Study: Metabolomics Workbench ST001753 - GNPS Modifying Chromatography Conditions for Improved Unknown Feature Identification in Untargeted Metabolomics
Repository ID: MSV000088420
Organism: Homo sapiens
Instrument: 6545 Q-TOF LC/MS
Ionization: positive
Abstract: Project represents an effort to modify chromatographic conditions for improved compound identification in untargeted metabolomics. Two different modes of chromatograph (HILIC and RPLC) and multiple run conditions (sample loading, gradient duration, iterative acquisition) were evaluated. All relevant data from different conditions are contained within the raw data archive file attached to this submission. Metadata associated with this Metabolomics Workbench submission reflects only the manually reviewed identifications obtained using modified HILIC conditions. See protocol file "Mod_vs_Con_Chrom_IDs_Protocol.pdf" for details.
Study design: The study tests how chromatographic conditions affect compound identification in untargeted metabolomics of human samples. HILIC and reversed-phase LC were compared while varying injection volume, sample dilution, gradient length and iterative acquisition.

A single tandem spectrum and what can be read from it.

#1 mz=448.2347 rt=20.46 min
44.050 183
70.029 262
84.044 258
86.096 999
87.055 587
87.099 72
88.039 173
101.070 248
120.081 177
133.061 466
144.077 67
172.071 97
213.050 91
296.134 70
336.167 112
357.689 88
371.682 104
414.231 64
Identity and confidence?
Low-mass fragments fit 120.081 C8H10N+, 101.070 C4H9N2O+, 88.039 C3H6NO2+, 87.055 C3H7N2O+, 86.096 C5H12N+, 84.044 C4H6NO+, 70.029 C3H4NO+, 44.050 C2H6N+. Formula: undetermined. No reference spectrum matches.
